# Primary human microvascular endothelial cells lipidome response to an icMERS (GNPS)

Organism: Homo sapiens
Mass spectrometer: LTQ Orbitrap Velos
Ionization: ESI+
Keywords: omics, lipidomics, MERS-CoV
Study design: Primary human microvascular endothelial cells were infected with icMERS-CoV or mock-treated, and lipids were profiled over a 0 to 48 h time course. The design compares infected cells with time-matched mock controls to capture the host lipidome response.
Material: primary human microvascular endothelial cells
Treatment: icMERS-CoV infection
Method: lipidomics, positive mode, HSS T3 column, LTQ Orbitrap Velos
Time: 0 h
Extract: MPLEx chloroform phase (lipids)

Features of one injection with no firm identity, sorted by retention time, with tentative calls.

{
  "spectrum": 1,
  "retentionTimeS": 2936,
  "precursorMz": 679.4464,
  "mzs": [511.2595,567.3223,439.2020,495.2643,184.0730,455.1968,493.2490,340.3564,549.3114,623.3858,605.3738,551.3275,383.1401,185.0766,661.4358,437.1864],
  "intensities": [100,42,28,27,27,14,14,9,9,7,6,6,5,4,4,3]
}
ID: Ion formula probably C42H64O5P+. (p = 0.53).
Assigned peaks: 383.1401 C22H24O4P+; 439.2020 C26H32O4P+; 455.1968 C26H32O5P+; 493.2490 C30H38O4P+; 495.2643 C30H40O4P+; 511.2595 C30H40O5P+; 549.3114 C34H46O4P+; 551.3275 C34H48O4P+; 567.3223 C34H48O5P+; 605.3738 C38H54O4P+; 623.3858 C38H56O5P+
Chance of each structure for C42H63O5P [M+H]+: CC(C)(C)c1ccc(OP(=O)(Oc2ccc(C(C)(C)C)cc2C(C)(C)C)Oc2ccc(C(C)(C)CO)cc2C(C)(C)C)c(C(C)(C)C)c1 (in silico): 14%; none of these: 86%

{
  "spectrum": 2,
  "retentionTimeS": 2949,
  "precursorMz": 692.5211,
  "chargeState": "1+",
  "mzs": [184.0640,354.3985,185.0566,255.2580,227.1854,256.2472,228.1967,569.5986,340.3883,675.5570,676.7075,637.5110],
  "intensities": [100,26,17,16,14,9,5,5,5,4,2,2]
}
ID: Ion formula probably C37H75NO8P+. (p = 0.66).
Assigned peaks: 185.0566 C5H14O5P+

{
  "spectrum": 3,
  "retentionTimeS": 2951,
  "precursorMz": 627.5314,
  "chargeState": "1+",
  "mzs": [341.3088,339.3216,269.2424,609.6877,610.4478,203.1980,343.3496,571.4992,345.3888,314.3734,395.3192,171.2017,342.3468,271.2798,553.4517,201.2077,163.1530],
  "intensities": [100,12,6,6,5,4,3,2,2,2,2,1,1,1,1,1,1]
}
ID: Composition C41H71O4+; not identified further. This scan alone may not settle the call. Some main peaks are unassigned, so the spectrum may be mixed.

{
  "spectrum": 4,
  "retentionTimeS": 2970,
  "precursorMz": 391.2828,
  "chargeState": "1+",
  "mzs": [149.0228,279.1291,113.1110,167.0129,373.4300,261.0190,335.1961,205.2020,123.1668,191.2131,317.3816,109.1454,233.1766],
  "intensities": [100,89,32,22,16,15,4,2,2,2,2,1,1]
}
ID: C24H39O4+; most likely C24H38O4 as [M+H]+. No structure assigned.

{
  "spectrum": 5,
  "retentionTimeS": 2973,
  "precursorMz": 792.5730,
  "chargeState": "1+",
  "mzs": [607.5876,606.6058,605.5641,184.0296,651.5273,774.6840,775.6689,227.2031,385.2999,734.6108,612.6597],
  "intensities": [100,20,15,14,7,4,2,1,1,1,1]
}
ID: Ion formula probably C42H83NO10P+. (p = 0.75)

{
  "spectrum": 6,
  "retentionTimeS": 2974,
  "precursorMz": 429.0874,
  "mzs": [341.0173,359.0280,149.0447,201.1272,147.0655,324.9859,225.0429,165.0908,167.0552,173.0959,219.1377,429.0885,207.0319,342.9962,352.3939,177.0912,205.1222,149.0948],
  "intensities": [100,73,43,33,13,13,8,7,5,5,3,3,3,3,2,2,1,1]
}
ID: Reads as siloxane background ion. (p = 0.95)

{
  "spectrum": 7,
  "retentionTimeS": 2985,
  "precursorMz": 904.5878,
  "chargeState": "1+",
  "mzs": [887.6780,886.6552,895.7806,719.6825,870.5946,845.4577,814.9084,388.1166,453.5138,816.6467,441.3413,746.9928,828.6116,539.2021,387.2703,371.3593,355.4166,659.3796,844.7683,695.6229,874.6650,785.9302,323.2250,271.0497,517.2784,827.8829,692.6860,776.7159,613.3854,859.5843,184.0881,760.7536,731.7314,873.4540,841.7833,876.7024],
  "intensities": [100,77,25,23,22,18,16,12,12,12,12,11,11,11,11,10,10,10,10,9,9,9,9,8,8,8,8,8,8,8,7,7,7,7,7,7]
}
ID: Ion formula probably C47H87NO13P+. Some main peaks are unassigned, so the spectrum may be mixed.

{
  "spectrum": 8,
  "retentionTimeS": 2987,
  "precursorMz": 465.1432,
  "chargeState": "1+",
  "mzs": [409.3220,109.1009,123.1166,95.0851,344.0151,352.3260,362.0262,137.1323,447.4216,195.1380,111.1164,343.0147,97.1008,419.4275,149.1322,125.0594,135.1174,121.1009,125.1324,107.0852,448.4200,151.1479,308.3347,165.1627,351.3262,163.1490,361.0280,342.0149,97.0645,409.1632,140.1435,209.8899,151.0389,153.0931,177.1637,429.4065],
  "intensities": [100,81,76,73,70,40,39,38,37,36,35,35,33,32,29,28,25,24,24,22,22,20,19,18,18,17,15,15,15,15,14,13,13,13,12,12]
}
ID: By mass alone: 151.1479 C11H19+, 149.1322 C11H17+, 140.1435 C9H18N+, 137.1323 C10H17+, 125.1324 C9H17+, 125.0594 C7H9O2+, 123.1166 C9H15+, 121.1009 C9H13+, 111.1164 C8H15+, 109.1009 C8H13+, 107.0852 C8H11+, 97.1008 C7H13+, 97.0645 C6H9O+, 95.0851 C7H11+.

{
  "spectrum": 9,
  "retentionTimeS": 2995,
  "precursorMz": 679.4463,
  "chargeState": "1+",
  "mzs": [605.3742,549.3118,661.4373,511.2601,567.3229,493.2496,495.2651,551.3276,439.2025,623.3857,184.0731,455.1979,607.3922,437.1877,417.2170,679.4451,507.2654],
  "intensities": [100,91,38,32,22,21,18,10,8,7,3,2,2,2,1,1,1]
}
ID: Neutral losses: H2O to 661.4373. Formula candidates: C42H64O5P+, score 0.49; C32H63N4O11+, score 0.21.

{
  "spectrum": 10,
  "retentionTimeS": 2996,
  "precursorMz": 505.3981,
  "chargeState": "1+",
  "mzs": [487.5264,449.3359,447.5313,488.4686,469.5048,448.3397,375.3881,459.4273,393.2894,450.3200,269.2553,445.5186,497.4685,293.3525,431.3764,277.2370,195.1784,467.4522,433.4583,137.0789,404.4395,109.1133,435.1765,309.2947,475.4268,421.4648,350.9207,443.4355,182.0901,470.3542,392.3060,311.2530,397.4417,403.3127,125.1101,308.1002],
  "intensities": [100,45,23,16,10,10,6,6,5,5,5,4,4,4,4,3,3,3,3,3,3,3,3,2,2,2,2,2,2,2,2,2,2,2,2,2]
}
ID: Ion formula probably C30H53N2O4+. This scan alone may not settle the call.

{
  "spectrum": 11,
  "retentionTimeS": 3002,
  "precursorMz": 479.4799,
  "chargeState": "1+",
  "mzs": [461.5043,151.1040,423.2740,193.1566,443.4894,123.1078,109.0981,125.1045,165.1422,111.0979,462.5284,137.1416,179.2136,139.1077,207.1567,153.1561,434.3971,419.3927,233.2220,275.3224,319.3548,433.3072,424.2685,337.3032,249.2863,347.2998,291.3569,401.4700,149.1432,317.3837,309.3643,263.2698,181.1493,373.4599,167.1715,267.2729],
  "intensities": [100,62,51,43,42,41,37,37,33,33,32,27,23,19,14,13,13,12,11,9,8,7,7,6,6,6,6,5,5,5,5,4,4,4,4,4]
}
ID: Ion formula probably C32H63O2+. This scan alone may not settle the call. Some main peaks are unassigned, so the spectrum may be mixed.

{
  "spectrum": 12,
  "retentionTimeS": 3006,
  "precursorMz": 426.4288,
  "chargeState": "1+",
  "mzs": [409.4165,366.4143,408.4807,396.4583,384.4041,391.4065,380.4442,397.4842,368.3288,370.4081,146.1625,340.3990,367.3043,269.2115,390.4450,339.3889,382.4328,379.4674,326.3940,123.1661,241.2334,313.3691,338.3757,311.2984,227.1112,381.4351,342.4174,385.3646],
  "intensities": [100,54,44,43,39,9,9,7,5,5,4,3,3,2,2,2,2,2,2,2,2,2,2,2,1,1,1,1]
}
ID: Composition C27H56NO2+; not identified further. This scan alone may not settle the call. Some main peaks are unassigned, so the spectrum may be mixed.

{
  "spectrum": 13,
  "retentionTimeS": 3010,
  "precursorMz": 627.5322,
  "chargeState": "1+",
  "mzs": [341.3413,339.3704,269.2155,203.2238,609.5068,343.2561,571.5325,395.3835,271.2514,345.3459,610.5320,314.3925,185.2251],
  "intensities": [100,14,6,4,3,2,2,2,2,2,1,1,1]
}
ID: Ion formula probably C41H71O4+.
Assigned peaks: 341.3413 C22H45O2+

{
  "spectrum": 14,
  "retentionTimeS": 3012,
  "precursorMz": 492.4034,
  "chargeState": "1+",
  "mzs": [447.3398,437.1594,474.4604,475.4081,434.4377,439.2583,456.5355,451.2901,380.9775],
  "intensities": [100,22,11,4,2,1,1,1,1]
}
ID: Ion formula probably C30H54NO4+. This scan alone may not settle the call. Some main peaks are unassigned, so the spectrum may be mixed.

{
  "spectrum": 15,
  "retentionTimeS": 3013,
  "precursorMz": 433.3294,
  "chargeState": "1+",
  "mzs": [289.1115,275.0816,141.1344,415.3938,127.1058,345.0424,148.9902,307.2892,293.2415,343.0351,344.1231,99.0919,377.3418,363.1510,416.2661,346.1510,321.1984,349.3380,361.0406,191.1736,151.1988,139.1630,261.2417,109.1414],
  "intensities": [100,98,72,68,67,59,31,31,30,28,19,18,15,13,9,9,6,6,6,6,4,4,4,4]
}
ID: Ion formula probably C27H45O4+. This scan alone may not settle the call.

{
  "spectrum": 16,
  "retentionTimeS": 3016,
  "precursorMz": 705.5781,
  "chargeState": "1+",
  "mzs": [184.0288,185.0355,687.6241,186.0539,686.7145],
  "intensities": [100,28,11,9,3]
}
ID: Ion formula probably C40H82O7P+. This scan alone may not settle the call. (p = 0.54).
Assigned peaks: 184.0288 C8H9O3P+•; 185.0355 C8H10O3P+
